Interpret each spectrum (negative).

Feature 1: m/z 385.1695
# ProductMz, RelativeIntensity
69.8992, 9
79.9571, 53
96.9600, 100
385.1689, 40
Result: Formula candidates: C19H29O6S- (77% of fragment height). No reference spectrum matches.

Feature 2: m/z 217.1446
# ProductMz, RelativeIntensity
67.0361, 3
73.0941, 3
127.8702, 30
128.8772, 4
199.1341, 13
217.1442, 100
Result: Likely formula C11H22O4 ([M-H]-, ion C11H21O4-).

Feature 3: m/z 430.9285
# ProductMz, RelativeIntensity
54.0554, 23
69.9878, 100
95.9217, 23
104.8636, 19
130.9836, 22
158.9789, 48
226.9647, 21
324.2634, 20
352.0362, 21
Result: Likely inorganic or metal-containing ion.

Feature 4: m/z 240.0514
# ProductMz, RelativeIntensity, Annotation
70.8988, 6, 
89.0241, 23, C3H5O3- (loss of C7H5NO3)
100.1209, 6, 
101.9713, 6, 
103.9202, 13, 
124.0399, 27, C6H6NO2- (loss of C4H4O4)
150.0196, 100, C7H4NO3- (loss of C3H6O3)
181.8967, 51, 
183.9128, 60, 
225.1841, 6, 
Result: Ion formula probably C10H10NO6-.

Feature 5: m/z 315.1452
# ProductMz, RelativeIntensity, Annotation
97.0658, 10, C6H9O-
123.0814, 6, C8H11O- (loss of C7H12O6)
125.0971, 100, C8H13O- (loss of C7H10O6)
315.1453, 85, precursor
Result: Likely formula C15H24O7 ([M-H]-, ion C15H23O7-).
Candidates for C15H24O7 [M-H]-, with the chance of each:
- O=C(O)CCCCCCCC(=O)OC1COC2C(O)COC12 (in silico), p=0.15
- other, p=0.85

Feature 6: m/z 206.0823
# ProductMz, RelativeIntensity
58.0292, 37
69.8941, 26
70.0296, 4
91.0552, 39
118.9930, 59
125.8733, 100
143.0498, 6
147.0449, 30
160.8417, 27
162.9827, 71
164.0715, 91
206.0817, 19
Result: The ion is C11H12NO3-. Much of the strong signal is not assigned to this ion.

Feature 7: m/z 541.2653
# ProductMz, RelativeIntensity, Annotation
63.0496, 4, 
71.0133, 9, C3H3O2-
75.0084, 100, C2H3O3-
79.0680, 5, 
85.0294, 54, C4H5O2-
113.0243, 61, C5H5O3-
125.0606, 7, C7H9O2-
245.2517, 4, 
355.1104, 4, 
363.6903, 5, 
541.2635, 33, precursor
Result: Likely formula C27H42O11 ([M-H]-, ion C27H41O11-). Class: Steroids and steroid derivatives.
Candidates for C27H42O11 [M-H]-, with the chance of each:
- Cortolone-3-glucuronide, CC12CC(OC3OC(C(=O)O)C(O)C(O)C3O)CCC1CCC1C2C(=O)CC2(C)C1CCC2(O)C(O)CO, p=0.24
- CC12CCC(O)CC1CCC1C2C(O)CC2(C)C1CCC2(O)C(=O)COC1OC(C(=O)O)C(O)C(O)C1O, p=0.13
- CC12CCC(OC3OC(C(=O)O)C(O)C(O)C3O)CC1CCC1C2C(O)CC2(C)C1CCC2(O)C(=O)CO, p=0.13
- other, p=0.50

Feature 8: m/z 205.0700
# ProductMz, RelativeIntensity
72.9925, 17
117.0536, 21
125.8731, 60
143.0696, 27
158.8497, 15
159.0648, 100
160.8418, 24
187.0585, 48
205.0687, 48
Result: Losses from the precursor: H2O to 187.0585, CH2O2 to 159.0648. No confident formula. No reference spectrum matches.
